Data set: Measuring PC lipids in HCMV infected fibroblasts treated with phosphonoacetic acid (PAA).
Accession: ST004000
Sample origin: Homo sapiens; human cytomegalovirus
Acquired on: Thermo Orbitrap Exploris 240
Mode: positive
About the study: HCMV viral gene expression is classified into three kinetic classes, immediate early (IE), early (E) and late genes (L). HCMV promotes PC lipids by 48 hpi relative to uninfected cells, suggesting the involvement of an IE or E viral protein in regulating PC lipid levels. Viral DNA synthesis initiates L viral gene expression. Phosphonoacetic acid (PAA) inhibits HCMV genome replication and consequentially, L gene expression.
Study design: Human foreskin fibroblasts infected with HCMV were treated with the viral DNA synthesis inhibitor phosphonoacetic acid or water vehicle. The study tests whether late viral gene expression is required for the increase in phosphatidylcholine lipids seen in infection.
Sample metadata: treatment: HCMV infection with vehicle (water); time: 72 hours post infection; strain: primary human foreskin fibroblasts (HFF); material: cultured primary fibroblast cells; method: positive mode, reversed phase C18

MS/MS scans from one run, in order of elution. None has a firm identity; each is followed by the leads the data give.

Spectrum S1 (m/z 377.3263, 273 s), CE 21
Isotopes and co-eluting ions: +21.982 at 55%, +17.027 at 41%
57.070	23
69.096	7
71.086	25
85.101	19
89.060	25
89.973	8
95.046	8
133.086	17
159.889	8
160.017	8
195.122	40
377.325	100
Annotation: [M+H]+ of C21H44O5; a weak lead is 2-[2-[2-(2-tridecoxyethoxy)ethoxy]ethoxy]ethanol, CCCCCCCCCCCCCOCCOCCOCCOCCO or something close to it. Class: Organooxygen compounds.
Possible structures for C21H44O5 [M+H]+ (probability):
- 0.55 2-[2-[2-(2-tridecoxyethoxy)ethoxy]ethoxy]ethanol, CCCCCCCCCCCCCOCCOCCOCCOCCO
- 0.45 none of these
Peaks:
- 377.325 C21H45O5+ (precursor)
- 195.122 C8H19O5+
- 85.101 C6H13+
- 71.086 C5H11+
- 57.070 C4H9+

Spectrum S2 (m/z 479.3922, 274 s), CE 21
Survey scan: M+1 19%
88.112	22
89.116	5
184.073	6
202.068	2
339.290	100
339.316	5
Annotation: Tentative composition C29H52NO4+. What was isolated is the M+1 isotope of that ion.

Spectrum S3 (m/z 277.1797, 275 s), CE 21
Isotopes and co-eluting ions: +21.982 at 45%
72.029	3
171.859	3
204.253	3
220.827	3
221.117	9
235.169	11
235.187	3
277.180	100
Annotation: Tentative composition C17H25O3+.
Possible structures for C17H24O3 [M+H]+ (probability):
- 0.12 COc1c2c(cc3c1OC(C)(C)CC3)OC(C)(C)CC2
- 0.04 COc1cc(CC=C(C)C)c(O)c2c1CCC(C)(C)O2
- 0.84 none of these
Peaks:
- 277.180 C17H25O3+ (precursor)
- 235.169 C15H23O2+
- 221.117 C13H17O3+

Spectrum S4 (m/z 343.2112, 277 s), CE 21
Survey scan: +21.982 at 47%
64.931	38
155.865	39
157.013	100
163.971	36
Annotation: Ion formula C18H31O6+; adduct and structure open. This scan alone may not settle the call.

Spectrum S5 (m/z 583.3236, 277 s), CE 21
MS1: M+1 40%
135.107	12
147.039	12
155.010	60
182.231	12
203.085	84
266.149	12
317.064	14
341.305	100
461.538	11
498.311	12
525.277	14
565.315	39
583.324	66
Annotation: Likely the lipid LPI 18:0 (C27H53O12P, [M+H-H2O]+). This scan alone may not settle the call.
Peaks:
- 583.324 C27H52O11P+ (precursor)
- 341.305 C21H41O3+
- 317.064 C9H18O10P+
- 203.085 C16H11+
- 155.010 C3H8O5P+

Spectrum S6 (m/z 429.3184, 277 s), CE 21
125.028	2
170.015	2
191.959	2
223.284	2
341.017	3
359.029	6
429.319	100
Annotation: Reads as siloxane background ion. This scan alone may not settle the call. The spectrum may be mixed.

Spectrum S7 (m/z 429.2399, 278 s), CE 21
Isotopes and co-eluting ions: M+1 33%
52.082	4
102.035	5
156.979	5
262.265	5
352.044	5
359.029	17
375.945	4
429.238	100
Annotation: Reads as siloxane background ion. This scan alone may not settle the call.

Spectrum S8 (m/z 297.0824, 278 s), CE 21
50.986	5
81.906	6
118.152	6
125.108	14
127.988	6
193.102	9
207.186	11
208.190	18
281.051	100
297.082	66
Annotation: Reads as siloxane background ion. This scan alone may not settle the call.

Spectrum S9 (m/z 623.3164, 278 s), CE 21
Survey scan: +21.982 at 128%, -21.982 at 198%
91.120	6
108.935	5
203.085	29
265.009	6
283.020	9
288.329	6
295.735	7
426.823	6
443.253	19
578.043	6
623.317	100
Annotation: Likely the lipid LPI 18:0 (C27H53O12P, [M+Na]+). This ion alone may not settle the call.
Peaks:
- 623.317 C27H53NaO12P+ (precursor)
- 443.253 C21H41NaO6P+
- 283.020 C6H13NaO9P+
- 265.009 C6H11NaO8P+
- 203.085 C16H11+

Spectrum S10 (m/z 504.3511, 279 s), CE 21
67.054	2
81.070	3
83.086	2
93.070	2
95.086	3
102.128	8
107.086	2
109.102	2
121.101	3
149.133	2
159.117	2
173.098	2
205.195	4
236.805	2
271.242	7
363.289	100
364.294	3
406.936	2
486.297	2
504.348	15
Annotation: Tentative formulas, best first: C24H51NNaO8+ (83% of fragment height); C30H50NO3S+ (78% of fragment height). The spectrum may be mixed.

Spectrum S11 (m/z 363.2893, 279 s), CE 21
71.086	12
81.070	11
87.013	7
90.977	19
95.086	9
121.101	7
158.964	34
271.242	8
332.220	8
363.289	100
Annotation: Tentative composition C23H39O3+. The call may need more than this one scan.

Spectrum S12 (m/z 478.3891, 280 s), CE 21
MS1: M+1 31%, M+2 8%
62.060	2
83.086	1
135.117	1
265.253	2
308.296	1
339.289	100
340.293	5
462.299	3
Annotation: Tentative composition C29H52NO4+.
Peaks:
- 339.289 C21H39O3+

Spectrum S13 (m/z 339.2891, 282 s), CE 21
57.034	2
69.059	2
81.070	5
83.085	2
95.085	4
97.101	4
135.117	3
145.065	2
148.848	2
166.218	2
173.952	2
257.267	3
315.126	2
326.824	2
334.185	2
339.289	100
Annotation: Ion formula C21H39O3+; adduct and structure open.

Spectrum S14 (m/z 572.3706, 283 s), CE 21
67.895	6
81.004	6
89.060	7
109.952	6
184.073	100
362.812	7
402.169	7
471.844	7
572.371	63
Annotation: Tentative composition C30H55NO7P+.
Peaks:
- 572.371 C30H55NO7P+ (precursor)
- 184.073 C5H15NO4P+

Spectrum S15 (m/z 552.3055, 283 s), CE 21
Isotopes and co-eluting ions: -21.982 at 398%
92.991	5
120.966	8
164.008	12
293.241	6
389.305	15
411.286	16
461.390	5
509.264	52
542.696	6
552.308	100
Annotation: Likely the lipid LPE 22:4 (C27H48NO7P, [M+Na]+).
Peaks:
- 552.308 C27H48NNaO7P+ (precursor)
- 509.264 C25H43NaO7P+
- 411.286 C25H40NaO3+
- 389.305 C25H41O3+
- 164.008 C2H8NNaO4P+

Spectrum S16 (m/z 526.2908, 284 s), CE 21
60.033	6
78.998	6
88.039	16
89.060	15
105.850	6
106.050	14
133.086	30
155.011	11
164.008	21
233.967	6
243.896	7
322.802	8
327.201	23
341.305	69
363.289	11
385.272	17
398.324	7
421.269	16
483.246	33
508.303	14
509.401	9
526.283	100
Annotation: No confident match or formula. The spectrum may be mixed.
